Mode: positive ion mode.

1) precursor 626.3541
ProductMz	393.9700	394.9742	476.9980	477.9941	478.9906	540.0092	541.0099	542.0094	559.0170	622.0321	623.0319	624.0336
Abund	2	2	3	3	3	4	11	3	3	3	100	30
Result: Ion formula C32H52NO11+; adduct and structure open. Much of the strong signal is not assigned to this ion. Elutes at 293 s.

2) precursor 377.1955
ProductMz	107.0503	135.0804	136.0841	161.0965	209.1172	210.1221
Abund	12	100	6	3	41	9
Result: [M+H]+ of C21H28O6, probably Bisphenol A bis(2,3-dihydroxypropyl) ether, CC(C)(c1ccc(OCC(O)CO)cc1)c1ccc(OCC(O)CO)cc1. Class: Benzene and substituted derivatives. Estimated probability 0.85. Elutes at 288 s.
Structure candidates for C21H28O6 [M+H]+, most likely first: Bisphenol A bis(2,3-dihydroxypropyl) ether, CC(C)(c1ccc(OCC(O)CO)cc1)c1ccc(OCC(O)CO)cc1: 0.85; none of these: 0.15
Peak assignments: 209.1172 = C12H17O3+ (*C(C)(C)c1ccc(OCC(O)CO)cc1); 135.0804 = C9H11O+

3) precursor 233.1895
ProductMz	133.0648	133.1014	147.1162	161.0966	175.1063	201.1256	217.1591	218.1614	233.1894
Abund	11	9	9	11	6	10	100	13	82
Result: Likely formula C16H24O ([M+H]+, ion C16H25O+). Estimated probability 0.79. Elutes at 460 s.
Structure candidates for C16H24O [M+H]+, most likely first: 1-(3,5-ditert-butylphenyl)ethanone, CC(=O)c1cc(C(C)(C)C)cc(C(C)(C)C)c1: 0.10; none of these: 0.90
Peak assignments: 233.1894 = precursor; 217.1591 = C15H21O+ loss of CH4; 161.0966 = C11H13O+ loss of C5H12; 147.1162 = C11H15+ loss of C5H10O; 133.1014 = C10H13+; 133.0648 = C9H9O+

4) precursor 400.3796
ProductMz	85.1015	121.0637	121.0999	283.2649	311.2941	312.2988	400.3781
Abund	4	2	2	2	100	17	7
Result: [M]+ of C24H50NO3; a weak lead is 2-hydroxyethyl-dimethyl-(2-octadecanoyloxyethyl)azanium, CCCCCCCCCCCCCCCCCC(=O)OCC[N+](C)(C)CCO or something close to it. Estimated probability 0.51. Elutes at 496 s.
Structure candidates for C24H50NO3 [M]+, most likely first: 2-hydroxyethyl-dimethyl-(2-octadecanoyloxyethyl)azanium, CCCCCCCCCCCCCCCCCC(=O)OCC[N+](C)(C)CCO: 0.42; none of these: 0.58
Peak assignments: 400.3781 = precursor; 311.2941 = C20H39O2+ loss of C4H11NO

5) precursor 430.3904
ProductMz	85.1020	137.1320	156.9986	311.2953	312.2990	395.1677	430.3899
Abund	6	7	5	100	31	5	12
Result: [M]+ of C25H52NO4; a weak lead is bis(2-hydroxyethyl)-methyl-(2-octadecanoyloxyethyl)azanium, CCCCCCCCCCCCCCCCCC(=O)OCC[N+](C)(CCO)CCO or something close to it. Estimated probability 0.61. Elutes at 483 s.
Structure candidates, most likely first: bis(2-hydroxyethyl)-methyl-(2-octadecanoyloxyethyl)azanium, CCCCCCCCCCCCCCCCCC(=O)OCC[N+](C)(CCO)CCO as [M]+: 0.61; 2-(2-prop-2-enoxyethoxy)ethyl octadecanoate, C=CCOCCOCCOC(=O)CCCCCCCCCCCCCCCCC as [M+NH4]+: 0.04; 2-[2-[2-(methylamino)ethoxy]ethoxy]ethyl octadecanoate, CCCCCCCCCCCCCCCCCC(=O)OCCOCCOCCNC as [M+H]+: 0.03; none of these: 0.32
Peak assignments: 430.3899 = precursor; 311.2953 = C20H39O2+; 137.1320 = C10H17+; 85.1020 = C6H13+

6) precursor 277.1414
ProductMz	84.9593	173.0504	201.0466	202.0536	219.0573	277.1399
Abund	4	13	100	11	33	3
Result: Ion formula C14H22NaO4+; adduct and structure open. This ion alone may not settle the call. Much of the strong signal is not assigned to this ion. Elutes at 335 s.

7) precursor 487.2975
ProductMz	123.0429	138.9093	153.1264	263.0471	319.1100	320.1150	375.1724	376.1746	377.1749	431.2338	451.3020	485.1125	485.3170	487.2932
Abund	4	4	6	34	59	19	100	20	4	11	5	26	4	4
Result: [M+H]+ of C29H43O4P; best candidate, uncertain: CC(C)(C)c1cc2c(c(C(C)(C)C)c1)OP(=O)(O)Oc1c(cc(C(C)(C)C)cc1C(C)(C)C)C2. Class: Organic phosphoric acids and derivatives. Estimated probability 0.58. Elutes at 499 s.
Structure candidates for C29H43O4P [M+H]+, most likely first: CC(C)(C)c1cc2c(c(C(C)(C)C)c1)OP(=O)(O)Oc1c(cc(C(C)(C)C)cc1C(C)(C)C)C2: 0.58; none of these: 0.42
Peak assignments: 487.2932 = precursor; 431.2338 = C25H36O4P+ loss of C4H8; 375.1724 = C21H28O4P+; 319.1100 = C17H20O4P+; 263.0471 = C13H12O4P+; 153.1264 = C10H17O+

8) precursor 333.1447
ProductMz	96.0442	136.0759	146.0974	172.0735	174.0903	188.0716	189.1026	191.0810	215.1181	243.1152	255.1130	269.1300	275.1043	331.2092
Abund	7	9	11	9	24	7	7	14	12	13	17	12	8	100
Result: Reads as calcium adduct ion (CaC11H25N4O5+). Estimated probability 0.53. Elutes at 258 s.

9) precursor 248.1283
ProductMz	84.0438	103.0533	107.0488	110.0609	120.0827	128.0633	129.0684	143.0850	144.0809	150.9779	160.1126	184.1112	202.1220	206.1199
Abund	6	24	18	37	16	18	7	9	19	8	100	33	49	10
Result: Likely formula C14H17NO3 ([M+H]+, ion C14H18NO3+). Class: Carboxylic acids and derivatives. This scan alone may not settle the call. Estimated probability 0.91. Elutes at 289 s.
Structure candidates for C14H17NO3 [M+H]+, most likely first: 2-(4-oxopent-2-en-2-ylamino)-3-phenylpropanoic acid, CC(=O)C=C(C)NC(Cc1ccccc1)C(=O)O: 0.40; none of these: 0.60
Peak assignments: 202.1220 = C13H16NO+ loss of CH2O2; 184.1112 = C13H14N+ loss of CH2O2 + H2O; 160.1126 = C11H14N+ loss of C3H4O3; 144.0809 = C10H10N+; 143.0850 = C11H11+; 110.0609 = C6H8NO+; 107.0488 = C7H7O+; 103.0533 = C8H7+; 84.0438 = C4H6NO+

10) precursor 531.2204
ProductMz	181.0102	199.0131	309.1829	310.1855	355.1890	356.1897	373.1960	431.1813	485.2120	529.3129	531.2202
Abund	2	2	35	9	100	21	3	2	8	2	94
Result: Likely formula C26H36O10 ([M+Na]+, ion C26H36NaO10+). Estimated probability 0.90. Elutes at 358 s.
Peak assignments: 531.2202 = precursor; 355.1890 = C20H28NaO4+; 309.1829 = C19H26NaO2+

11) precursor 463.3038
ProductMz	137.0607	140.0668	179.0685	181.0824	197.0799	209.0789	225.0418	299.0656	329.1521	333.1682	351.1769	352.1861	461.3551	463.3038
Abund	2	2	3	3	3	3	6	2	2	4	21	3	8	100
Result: Tentative composition C25H44NaO6+. Estimated probability 0.66. Elutes at 537 s.
Peak assignments: 463.3038 = precursor; 351.1769 = C17H28NaO6+; 333.1682 = C17H26NaO5+; 209.0789 = C9H14NaO4+; 197.0799 = C10H13O4+; 179.0685 = C8H12NaO3+

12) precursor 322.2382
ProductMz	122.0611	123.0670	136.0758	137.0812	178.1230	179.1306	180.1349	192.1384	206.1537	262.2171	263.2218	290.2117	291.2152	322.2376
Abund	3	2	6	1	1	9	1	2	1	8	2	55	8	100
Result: [M+H]+ of C19H31NO3; a weak lead is methyl 12-(5-hydroxy-6-methyl-2-pyridinyl)dodecanoate, COC(=O)CCCCCCCCCCCc1ccc(O)c(C)n1 or something close to it. Estimated probability 0.51. Elutes at 318 s.
Structure candidates for C19H31NO3 [M+H]+, most likely first: methyl 12-(5-hydroxy-6-methyl-2-pyridinyl)dodecanoate, COC(=O)CCCCCCCCCCCc1ccc(O)c(C)n1: 0.27; none of these: 0.73
Peak assignments: 322.2376 = precursor; 290.2117 = C18H28NO2+ loss of CH4O; 262.2171 = C17H28NO+ loss of C2H4O2; 179.1306 = C11H17NO+•; 136.0758 = C8H10NO+

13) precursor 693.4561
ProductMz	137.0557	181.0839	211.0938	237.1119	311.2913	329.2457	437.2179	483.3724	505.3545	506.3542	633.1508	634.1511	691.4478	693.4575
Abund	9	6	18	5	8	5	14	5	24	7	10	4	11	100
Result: Ion formula C37H66NaO10+; adduct and structure open. This scan alone may not settle the call. Elutes at 573 s.

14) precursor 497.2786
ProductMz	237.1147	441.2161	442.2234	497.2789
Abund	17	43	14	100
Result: Tentative composition C32H37N2O3+. This scan alone may not settle the call. Estimated probability 0.70. Elutes at 509 s.
Peak assignments: 497.2789 = precursor; 442.2234 = C28H30N2O3+•; 441.2161 = C28H29N2O3+ loss of C4H8; 237.1147 = C16H15NO+•

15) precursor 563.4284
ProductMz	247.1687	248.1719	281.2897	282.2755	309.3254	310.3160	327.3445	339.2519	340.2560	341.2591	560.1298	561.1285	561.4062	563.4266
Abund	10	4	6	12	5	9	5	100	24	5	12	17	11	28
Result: Likely formula C32H60O6 ([M+Na]+, ion C32H60NaO6+). This scan alone may not settle the call. Estimated probability 0.72. Elutes at 543 s.
Peak assignments: 563.4266 = precursor; 247.1687 = C16H23O2+

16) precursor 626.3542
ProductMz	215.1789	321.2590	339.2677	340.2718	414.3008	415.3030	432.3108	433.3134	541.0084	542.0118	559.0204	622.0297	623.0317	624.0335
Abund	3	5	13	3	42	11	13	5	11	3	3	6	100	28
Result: Likely formula C32H51NO11 ([M+H]+, ion C32H52NO11+). Much of the strong signal is not assigned to this ion. Elutes at 321 s.

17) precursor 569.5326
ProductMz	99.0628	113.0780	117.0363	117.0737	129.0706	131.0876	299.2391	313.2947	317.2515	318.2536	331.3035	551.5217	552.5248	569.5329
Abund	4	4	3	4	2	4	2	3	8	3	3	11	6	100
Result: Losses from the precursor: H2O to 551.5217. Elutes at 534 s.

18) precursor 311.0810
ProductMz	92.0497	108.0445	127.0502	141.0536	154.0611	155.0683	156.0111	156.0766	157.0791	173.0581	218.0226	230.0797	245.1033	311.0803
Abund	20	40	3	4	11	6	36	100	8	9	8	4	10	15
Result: [M+H]+ of C12H14N4O4S, probably Sulfadimethoxine, COc1cc(NS(=O)(=O)c2ccc(N)cc2)nc(OC)n1. Class: Benzene and substituted derivatives. Estimated probability 0.79. Elutes at 266 s.
Structure candidates for C12H14N4O4S [M+H]+, most likely first: Sulfadimethoxine, COc1cc(NS(=O)(=O)c2ccc(N)cc2)nc(OC)n1: 0.79; sulphamoprine, COc1cc(OC)nc(NS(=O)(=O)c2ccc(N)cc2)n1: 0.09; Sulfadoxine, COc1ncnc(NS(=O)(=O)c2ccc(N)cc2)c1OC: 0.05; none of these: 0.07
Peak assignments: 311.0803 = precursor; 245.1033 = C12H13N4O2+ loss of H2O2S; 218.0226 = C6H8N3O4S+ (*S(=O)(=O)Nc1cc(OC)nc(OC)n1); 156.0766 = C6H10N3O2+ (*Nc1cc(OC)nc(OC)n1); 156.0111 = C6H6NO2S+ (*S(=O)(=O)c1ccc(N)cc1); 154.0611 = C6H8N3O2+ (*Nc1cc(OC)nc(OC)n1); 108.0445 = C6H6NO+; 92.0497 = C6H6N+ (*c1ccc(N)cc1)

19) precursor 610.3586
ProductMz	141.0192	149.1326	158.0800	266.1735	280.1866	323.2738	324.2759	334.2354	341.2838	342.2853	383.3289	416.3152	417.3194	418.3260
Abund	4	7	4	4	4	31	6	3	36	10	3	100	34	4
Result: [M+H]+ of C32H51NO10; a weak lead is CC(CCC(=O)NCC(=O)O)C1CCC2C3CCC4CC(OC5OC(C(=O)O)C(O)C(O)C5O)CCC4(C)C3CCC12C or something close to it. Estimated probability 0.59. Elutes at 344 s.
Structure candidates for C32H51NO10 [M+H]+, most likely first: CC(CCC(=O)NCC(=O)O)C1CCC2C3CCC4CC(OC5OC(C(=O)O)C(O)C(O)C5O)CCC4(C)C3CCC12C: 0.59; none of these: 0.41
Peak assignments: 416.3152 = C26H42NO3+; 341.2838 = C24H37O+; 323.2738 = C24H35+; 149.1326 = C11H17+; 141.0192 = C6H5O4+

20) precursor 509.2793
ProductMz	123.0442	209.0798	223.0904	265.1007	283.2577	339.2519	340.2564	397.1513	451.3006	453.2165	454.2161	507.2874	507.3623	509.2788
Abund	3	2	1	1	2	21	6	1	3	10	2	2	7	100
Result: Tentative composition C29H43NaO4P+. This ion alone may not settle the call. Elutes at 493 s.

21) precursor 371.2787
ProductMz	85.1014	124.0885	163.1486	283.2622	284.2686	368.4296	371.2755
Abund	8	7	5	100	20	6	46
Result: Tentative formulas, best first: C21H39O5+ (score 0.53, explains 72%). If right, neutral C21H38O5, [M+H]+. Under C21H39O5+: fragment formulas: 283.2622 C18H35O2+, 163.1486 C12H19+, 85.1014 C6H13+. Elutes at 451 s.

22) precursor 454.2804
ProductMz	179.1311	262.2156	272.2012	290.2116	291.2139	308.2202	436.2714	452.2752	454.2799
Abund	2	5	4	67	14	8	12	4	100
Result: Likely formula C24H39NO7 ([M+H]+, ion C24H40NO7+). Estimated probability 0.87. Elutes at 272 s.
Peak assignments: 290.2116 = C18H28NO2+; 272.2012 = C18H26NO+; 262.2156 = C17H28NO+

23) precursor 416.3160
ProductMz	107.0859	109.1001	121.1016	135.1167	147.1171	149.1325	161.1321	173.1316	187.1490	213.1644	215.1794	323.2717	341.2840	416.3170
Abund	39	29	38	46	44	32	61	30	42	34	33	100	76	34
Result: Ion formula C26H42NO3+; adduct and structure open. Class: Steroids and steroid derivatives. Estimated probability 1.00. Elutes at 340 s.
Peak assignments: 416.3170 = precursor; 341.2840 = C24H37O+ loss of C2H5NO2; 215.1794 = C16H23+; 213.1644 = C16H21+; 187.1490 = C14H19+; 173.1316 = C13H17+; 161.1321 = C12H17+; 149.1325 = C11H17+; 147.1171 = C11H15+; 135.1167 = C10H15+; 121.1016 = C9H13+; 107.0859 = C8H11+

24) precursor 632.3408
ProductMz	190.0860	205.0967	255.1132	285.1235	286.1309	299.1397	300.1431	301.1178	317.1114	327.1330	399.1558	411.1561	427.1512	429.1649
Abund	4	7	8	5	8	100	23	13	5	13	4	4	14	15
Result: Likely formula C32H51NO10 ([M+Na]+, ion C32H51NNaO10+). Class: Steroids and steroid derivatives. This scan alone may not settle the call. Estimated probability 0.91. Elutes at 346 s.
Structure candidates for C32H51NO10 [M+Na]+, most likely first: CC(CCC(=O)NCC(=O)O)C1CCC2C3CCC4CC(OC5OC(C(=O)O)C(O)C(O)C5O)CCC4(C)C3CCC12C: 0.36; none of these: 0.64
Peak assignments: 190.0860 = C11H12NO2+

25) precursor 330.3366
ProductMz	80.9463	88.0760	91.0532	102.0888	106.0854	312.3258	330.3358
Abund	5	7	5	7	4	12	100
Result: Likely formula C20H43NO2 ([M+H]+, ion C20H44NO2+). This scan alone may not settle the call. Estimated probability 0.71. Elutes at 424 s.
Peak assignments: 330.3358 = precursor; 312.3258 = C20H42NO+ loss of H2O; 106.0854 = C4H12NO2+; 88.0760 = C4H10NO+

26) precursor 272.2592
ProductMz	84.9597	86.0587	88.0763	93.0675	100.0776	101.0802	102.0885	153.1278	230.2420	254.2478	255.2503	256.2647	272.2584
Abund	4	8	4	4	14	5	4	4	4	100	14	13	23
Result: Likely formula C16H33NO2 ([M+H]+, ion C16H34NO2+). This scan alone may not settle the call. Estimated probability 0.74. Elutes at 353 s.
Structure candidates for C16H33NO2 [M+H]+, most likely first: 2-(Dodecyldimethylammonio)acetate, CCCCCCCCCCCC[N+](C)(C)CC(=O)[O-]: 0.36; 4-dodecyl-4-oxidomorpholin-4-ium, CCCCCCCCCCCC[N+]1([O-])CCOCC1: 0.05; none of these: 0.59
Peak assignments: 272.2584 = precursor; 254.2478 = C16H32NO+ loss of H2O

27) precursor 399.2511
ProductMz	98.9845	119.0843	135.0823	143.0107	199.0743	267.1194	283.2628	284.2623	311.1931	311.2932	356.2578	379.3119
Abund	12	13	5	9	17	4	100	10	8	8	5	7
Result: Tentative composition C18H40O7P+. Much of the strong signal is not assigned to this ion. Elutes at 440 s.

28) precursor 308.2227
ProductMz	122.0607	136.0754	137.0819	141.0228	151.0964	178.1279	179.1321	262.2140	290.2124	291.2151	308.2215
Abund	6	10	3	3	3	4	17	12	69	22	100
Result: Likely formula C18H29NO3 ([M+H]+, ion C18H30NO3+). This scan alone may not settle the call. Estimated probability 0.75. Elutes at 285 s.
Peak assignments: 308.2215 = precursor; 290.2124 = C18H28NO2+ loss of H2O; 136.0754 = C8H10NO+; 122.0607 = C7H8NO+

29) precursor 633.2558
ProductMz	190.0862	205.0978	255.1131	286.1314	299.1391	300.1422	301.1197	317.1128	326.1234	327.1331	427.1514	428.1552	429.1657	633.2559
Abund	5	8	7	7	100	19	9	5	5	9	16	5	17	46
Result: Tentative composition C33H37N4O9+. Estimated probability 0.66. Elutes at 347 s.
Peak assignments: 633.2559 = precursor; 429.1657 = C22H25N2O7+; 427.1514 = C22H23N2O7+; 327.1331 = C18H19N2O4+; 326.1234 = C15H20NO7+; 317.1128 = C16H17N2O5+; 299.1391 = C17H19N2O3+; 255.1131 = C15H15N2O2+; 205.0978 = C11H13N2O2+; 190.0862 = C11H12NO2+

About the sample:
Species: Homo sapiens
Mass spectrometer: maXis
Preparation in this study: Plasma extracts analysed by reversed-phase C18 LC-MS/MS on a maXis QTOF in positive mode.
Method: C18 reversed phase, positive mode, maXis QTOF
Material: blood plasma
Study: ONR - Human-Plasma - QTOF
